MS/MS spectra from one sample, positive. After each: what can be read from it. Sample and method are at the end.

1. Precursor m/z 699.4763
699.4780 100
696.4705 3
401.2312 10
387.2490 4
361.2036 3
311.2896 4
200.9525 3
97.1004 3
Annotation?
Ion formula probably C40H68NaO8+. A better scan would help confirm this. (p = 0.69). It comes off at 571 s.
Annotated peaks: 699.4780 = C40H68NaO8+ precursor; 387.2490 = C22H36NaO4+; 361.2036 = C21H29O5+; 97.1004 = C7H13+

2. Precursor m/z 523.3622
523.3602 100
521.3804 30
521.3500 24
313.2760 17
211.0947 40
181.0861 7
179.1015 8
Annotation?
Ion formula probably C28H52NaO7+. A better scan would help confirm this. (p = 0.79). It comes off at 545 s.
Annotated peaks: 523.3602 = C28H52NaO7+ precursor; 313.2760 = C19H37O3+; 211.0947 = C9H16NaO4+; 181.0861 = C10H13O3+

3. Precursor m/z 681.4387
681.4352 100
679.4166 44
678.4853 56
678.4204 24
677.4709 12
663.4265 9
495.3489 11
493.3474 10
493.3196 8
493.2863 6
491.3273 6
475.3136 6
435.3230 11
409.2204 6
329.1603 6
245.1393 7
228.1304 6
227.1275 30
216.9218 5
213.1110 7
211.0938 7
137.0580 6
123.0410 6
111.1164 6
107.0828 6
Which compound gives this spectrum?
Ion formula probably C39H62NaO8+. A better scan would help confirm this. It comes off at 492 s.

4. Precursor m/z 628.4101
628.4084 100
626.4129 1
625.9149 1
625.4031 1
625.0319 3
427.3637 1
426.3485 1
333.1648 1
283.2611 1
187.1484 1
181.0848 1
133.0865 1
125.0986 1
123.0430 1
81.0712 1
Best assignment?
Ion formula probably C30H62NO10S+. A better scan would help confirm this. It comes off at 535 s.

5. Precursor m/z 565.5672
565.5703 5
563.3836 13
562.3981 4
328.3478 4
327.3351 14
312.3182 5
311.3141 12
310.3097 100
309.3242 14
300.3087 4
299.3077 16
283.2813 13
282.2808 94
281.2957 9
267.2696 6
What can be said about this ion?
[M+H]+ of C36H72N2O2; probably N-[2-(hexadecanoylamino)ethyl]octadecanamide, CCCCCCCCCCCCCCCCCC(=O)NCCNC(=O)CCCCCCCCCCCCCCC or a near isomer. Class: Fatty Acyls. (p = 0.73). It comes off at 553 s.
Possible structures for C36H72N2O2 [M+H]+ (probability): N-[2-(hexadecanoylamino)ethyl]octadecanamide, CCCCCCCCCCCCCCCCCC(=O)NCCNC(=O)CCCCCCCCCCCCCCC (73%); other (27%)
Annotated peaks: 565.5703 = C36H73N2O2+ precursor; 327.3351 = C20H43N2O+; 310.3097 = C20H40NO+; 309.3242 = C20H41N2+; 299.3077 = C18H39N2O+; 282.2808 = C18H36NO+; 281.2957 = C18H37N2+; 267.2696 = C18H35O+

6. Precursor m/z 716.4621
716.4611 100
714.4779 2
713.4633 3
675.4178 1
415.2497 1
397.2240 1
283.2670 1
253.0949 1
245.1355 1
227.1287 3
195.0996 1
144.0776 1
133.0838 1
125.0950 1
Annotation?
Ion formula probably C34H70NO12S+. A better scan would help confirm this. (p = 0.77). It comes off at 532 s.
Annotated peaks: 716.4611 = C34H70NO12S+ precursor; 397.2240 = C18H37O7S+; 253.0949 = C12H15NO5+•; 245.1355 = C16H21S+; 227.1287 = C12H19O4+; 125.0950 = C8H13O+

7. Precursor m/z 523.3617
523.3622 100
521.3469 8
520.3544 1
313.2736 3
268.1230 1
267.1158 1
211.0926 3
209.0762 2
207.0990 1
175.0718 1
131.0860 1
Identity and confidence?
Ion formula probably C28H52NaO7+. It comes off at 549 s.

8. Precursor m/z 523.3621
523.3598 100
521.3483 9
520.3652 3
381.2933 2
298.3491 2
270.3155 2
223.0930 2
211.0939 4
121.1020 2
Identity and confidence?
Ion formula probably C28H52NaO7+. A better scan would help confirm this. It comes off at 551 s.

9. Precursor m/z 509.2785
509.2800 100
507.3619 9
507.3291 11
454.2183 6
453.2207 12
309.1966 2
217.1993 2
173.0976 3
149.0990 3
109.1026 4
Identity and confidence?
Ion formula probably C29H43NaO4P+. Another ion of the same compound would help confirm this. It comes off at 492 s.

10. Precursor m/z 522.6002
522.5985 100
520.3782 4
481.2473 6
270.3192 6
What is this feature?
Ion formula probably C36H76N+. A better scan would help confirm this. It comes off at 558 s.

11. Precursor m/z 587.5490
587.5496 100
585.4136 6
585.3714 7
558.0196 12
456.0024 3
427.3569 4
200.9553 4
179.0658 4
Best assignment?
Composition C36H72N2NaO2+; not identified further. Another ion of the same compound would help confirm this. It comes off at 550 s.

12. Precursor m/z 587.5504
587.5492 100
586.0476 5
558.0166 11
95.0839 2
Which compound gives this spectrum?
Composition C36H72N2NaO2+; not identified further. Another ion of the same compound would help confirm this. It comes off at 551 s.

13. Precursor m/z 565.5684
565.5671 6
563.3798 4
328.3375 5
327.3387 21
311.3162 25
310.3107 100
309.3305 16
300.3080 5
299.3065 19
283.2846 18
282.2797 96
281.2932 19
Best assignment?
[M+H]+ of C36H72N2O2; probably N-[2-(hexadecanoylamino)ethyl]octadecanamide, CCCCCCCCCCCCCCCCCC(=O)NCCNC(=O)CCCCCCCCCCCCCCC or a near isomer. Class: Fatty Acyls. (p = 0.73). It comes off at 564 s.
Possible structures for C36H72N2O2 [M+H]+ (probability): N-[2-(hexadecanoylamino)ethyl]octadecanamide, CCCCCCCCCCCCCCCCCC(=O)NCCNC(=O)CCCCCCCCCCCCCCC (73%); other (27%)
Annotated peaks: 565.5671 = C36H73N2O2+ precursor; 327.3387 = C20H43N2O+; 310.3107 = C20H40NO+; 299.3065 = C18H39N2O+; 282.2797 = C18H36NO+; 281.2932 = C18H37N2+

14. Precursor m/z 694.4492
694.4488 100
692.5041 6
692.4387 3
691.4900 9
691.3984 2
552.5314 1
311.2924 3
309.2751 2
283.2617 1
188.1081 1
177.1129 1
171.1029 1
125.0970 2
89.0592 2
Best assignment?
Small ions: 125.0970 C8H13O+, 89.0592 C4H9O2+. Possible markers: 89.0592 (polyethylene glycol unit). It comes off at 533 s.

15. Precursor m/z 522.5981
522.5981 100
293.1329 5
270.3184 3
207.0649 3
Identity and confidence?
Composition C36H76N+; not identified further. A better scan would help confirm this. It comes off at 560 s.

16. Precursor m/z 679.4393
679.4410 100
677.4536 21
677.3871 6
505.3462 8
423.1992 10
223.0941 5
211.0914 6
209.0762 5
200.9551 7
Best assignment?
Composition C36H64NaO10+; not identified further. A better scan would help confirm this. It comes off at 569 s.

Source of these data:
Organism or sample type: Homo sapiens
Instrument: maXis
Preparation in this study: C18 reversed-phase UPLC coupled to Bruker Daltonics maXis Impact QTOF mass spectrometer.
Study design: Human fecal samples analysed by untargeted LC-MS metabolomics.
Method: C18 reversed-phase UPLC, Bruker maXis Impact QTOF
Material: feces
Dataset: ONR - Human- QTOF
